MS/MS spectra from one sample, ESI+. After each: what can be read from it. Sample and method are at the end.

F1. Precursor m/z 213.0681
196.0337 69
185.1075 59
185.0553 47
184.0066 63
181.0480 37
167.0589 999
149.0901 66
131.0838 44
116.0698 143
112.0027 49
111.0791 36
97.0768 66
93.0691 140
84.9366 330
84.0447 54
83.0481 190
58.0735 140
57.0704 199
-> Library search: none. Formula: undetermined. By mass alone: 93.0691 C7H9+, 84.0447 C4H6NO+, 57.0704 C4H9+.

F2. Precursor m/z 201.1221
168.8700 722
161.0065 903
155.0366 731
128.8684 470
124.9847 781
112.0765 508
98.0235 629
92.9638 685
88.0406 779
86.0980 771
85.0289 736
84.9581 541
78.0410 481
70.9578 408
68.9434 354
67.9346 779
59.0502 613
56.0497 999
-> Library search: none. Formula: undetermined. By mass alone: 98.0235 C4H4NO2+, 85.0289 C4H5O2+, 56.0497 C3H6N+.

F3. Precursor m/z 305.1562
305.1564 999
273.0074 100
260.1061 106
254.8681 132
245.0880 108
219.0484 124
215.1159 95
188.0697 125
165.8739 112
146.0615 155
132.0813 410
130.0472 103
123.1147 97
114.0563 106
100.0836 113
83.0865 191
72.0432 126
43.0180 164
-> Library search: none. Formula: undetermined. By mass alone: 43.0180 C2H3O+.

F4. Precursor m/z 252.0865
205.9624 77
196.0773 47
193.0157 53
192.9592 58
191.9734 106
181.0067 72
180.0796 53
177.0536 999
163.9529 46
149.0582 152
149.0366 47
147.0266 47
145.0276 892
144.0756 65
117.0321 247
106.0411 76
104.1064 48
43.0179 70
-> Tentative composition C12H14NO5+. This scan alone may not settle the call. Confidence 0.85.
Fragment ions: 43.0179: C2H3O+; 145.0276: C9H5O2+; 177.0536: C10H9O3+ (C2H5NO2 lost)

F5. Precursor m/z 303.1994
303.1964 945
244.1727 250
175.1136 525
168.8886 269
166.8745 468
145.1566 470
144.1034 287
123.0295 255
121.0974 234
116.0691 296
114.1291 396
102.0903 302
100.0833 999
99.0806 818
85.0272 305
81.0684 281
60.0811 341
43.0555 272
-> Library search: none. Formula: undetermined. By mass alone: 99.0806 C6H11O+, 60.0811 C3H10N+.

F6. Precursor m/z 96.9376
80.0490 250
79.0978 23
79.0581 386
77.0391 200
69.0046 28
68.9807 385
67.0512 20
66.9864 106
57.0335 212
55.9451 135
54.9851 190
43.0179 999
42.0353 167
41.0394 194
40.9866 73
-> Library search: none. Formula: undetermined.

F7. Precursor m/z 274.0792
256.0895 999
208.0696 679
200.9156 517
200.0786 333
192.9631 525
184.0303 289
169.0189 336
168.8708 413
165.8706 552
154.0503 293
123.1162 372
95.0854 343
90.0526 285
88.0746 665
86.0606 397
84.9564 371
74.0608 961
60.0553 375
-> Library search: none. Formula: undetermined. Mass differences fit C2H2O3 to 200.0786. By mass alone: 154.0503 C7H8NO3+, 95.0854 C7H11+, 86.0606 C4H8NO+, 74.0608 C3H8NO+.

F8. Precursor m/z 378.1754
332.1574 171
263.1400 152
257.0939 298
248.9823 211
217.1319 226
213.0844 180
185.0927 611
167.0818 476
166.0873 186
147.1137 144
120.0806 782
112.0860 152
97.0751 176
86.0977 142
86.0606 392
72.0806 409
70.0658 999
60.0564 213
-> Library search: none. Formula: undetermined. By mass alone: 120.0806 C8H10N+, 112.0860 C5H10N3+, 97.0751 C5H9N2+, 86.0606 C4H8NO+, 72.0806 C4H10N+, 70.0658 C4H8N+.

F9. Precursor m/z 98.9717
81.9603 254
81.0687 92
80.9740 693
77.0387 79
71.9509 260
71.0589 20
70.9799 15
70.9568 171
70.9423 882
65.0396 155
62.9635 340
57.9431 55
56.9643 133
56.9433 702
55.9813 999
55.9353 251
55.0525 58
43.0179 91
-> Reads as inorganic or metal-containing ion. Confidence 0.65.

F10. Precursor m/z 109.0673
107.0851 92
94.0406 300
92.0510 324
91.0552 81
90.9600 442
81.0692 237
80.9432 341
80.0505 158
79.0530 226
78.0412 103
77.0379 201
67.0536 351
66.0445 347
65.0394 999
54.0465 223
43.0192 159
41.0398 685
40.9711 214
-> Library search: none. Formula: undetermined.

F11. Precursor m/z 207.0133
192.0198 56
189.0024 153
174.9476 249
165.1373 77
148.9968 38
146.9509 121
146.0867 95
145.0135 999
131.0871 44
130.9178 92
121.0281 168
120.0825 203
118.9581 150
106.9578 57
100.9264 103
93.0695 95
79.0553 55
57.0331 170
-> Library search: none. Tentative formulas, best first: C6H7O8+ 0.53. Under C6H7O8+: peaks explained: 189.0024 C6H5O7+, 145.0135 C5H5O5+, 57.0331 C3H5O+. Mass differences fit H2O to 189.0024.

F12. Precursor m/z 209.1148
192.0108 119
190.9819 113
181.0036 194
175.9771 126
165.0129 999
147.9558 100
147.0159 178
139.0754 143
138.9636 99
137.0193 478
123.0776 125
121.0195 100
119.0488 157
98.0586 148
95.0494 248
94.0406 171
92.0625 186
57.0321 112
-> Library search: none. Formula: undetermined.

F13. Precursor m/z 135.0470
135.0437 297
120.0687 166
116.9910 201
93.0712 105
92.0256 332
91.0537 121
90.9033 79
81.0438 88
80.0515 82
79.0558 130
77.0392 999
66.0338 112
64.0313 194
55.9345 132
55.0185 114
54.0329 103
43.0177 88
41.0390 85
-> Tentative composition C5H11O2S+. Much of the strong signal is not assigned to this ion.

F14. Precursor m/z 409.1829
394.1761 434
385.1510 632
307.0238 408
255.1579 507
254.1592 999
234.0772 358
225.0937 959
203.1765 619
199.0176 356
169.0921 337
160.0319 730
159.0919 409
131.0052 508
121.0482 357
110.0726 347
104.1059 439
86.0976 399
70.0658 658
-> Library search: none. Formula: undetermined. By mass alone: 159.0919 C10H11N2+, 70.0658 C4H8N+.

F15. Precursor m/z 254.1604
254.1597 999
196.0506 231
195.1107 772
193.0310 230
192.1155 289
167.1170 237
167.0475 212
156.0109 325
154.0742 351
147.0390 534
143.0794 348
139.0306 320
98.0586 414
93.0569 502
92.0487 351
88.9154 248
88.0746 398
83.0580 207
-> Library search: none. Formula: undetermined. By mass alone: 92.0487 C6H6N+.

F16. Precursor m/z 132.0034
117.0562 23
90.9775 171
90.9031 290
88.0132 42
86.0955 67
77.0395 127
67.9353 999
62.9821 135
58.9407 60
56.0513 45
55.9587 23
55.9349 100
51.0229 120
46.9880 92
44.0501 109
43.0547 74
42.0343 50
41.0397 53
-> Reads as inorganic or metal-containing ion. Confidence 0.80.

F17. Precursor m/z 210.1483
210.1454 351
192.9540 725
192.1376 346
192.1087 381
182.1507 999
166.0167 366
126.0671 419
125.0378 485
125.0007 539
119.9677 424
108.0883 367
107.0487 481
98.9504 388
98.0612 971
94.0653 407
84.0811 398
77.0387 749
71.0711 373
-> Composition C12H20NO2+; not identified further. Much of the strong signal is not assigned to this ion.

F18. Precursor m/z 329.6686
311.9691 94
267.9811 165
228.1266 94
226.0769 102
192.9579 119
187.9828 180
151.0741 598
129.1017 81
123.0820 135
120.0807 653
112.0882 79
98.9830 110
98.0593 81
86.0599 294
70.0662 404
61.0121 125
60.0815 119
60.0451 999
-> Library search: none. Formula: undetermined. By mass alone: 120.0807 C8H10N+, 86.0599 C4H8NO+, 60.0815 C3H10N+, 60.0451 C2H6NO+.

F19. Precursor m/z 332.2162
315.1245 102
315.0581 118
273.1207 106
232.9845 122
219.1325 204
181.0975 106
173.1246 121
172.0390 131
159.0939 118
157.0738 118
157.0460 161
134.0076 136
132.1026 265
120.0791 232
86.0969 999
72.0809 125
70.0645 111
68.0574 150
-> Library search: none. Formula: undetermined. By mass alone: 132.1026 C6H14NO2+, 86.0969 C5H12N+, 72.0809 C4H10N+, 70.0645 C4H8N+.

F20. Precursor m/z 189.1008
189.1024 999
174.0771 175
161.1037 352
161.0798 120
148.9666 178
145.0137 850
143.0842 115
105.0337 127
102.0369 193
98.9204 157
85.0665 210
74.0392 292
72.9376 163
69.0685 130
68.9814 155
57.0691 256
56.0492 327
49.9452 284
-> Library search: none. Formula: undetermined. By mass alone: 57.0691 C4H9+, 56.0492 C3H6N+.

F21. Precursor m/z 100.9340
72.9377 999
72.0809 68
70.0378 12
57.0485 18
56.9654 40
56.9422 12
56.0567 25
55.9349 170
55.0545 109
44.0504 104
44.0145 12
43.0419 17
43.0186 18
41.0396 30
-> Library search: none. Formula: undetermined.

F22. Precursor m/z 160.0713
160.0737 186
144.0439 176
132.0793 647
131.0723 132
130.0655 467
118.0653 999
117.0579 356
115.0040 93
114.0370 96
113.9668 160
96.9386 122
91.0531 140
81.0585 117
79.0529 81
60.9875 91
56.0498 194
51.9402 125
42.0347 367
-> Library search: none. Formula: undetermined. By mass alone: 56.0498 C3H6N+.

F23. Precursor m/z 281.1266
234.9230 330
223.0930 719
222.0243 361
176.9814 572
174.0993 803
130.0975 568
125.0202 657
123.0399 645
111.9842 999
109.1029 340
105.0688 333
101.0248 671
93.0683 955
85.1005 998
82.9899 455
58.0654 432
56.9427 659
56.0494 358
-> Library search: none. Formula: undetermined. By mass alone: 85.1005 C6H13+, 58.0654 C3H8N+, 56.0494 C3H6N+.

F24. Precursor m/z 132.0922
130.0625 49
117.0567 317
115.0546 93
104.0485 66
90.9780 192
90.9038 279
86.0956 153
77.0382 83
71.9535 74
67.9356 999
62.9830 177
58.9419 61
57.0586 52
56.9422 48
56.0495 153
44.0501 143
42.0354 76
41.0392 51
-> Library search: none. Formula: undetermined. By mass alone: 77.0382 C6H5+.

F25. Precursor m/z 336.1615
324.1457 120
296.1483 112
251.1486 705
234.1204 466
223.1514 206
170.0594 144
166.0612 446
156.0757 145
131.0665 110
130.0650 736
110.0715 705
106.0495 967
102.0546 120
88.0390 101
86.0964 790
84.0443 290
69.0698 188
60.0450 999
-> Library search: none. Formula: undetermined. By mass alone: 156.0757 C6H10N3O2+, 130.0650 C9H8N+, 106.0495 C3H8NO3+, 102.0546 C4H8NO2+, 88.0390 C3H6NO2+, 86.0964 C5H12N+, 84.0443 C4H6NO+, 69.0698 C5H9+, 60.0450 C2H6NO+.

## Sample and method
Species: Homo sapiens
Instrument: 6545 Q-TOF LC/MS
Study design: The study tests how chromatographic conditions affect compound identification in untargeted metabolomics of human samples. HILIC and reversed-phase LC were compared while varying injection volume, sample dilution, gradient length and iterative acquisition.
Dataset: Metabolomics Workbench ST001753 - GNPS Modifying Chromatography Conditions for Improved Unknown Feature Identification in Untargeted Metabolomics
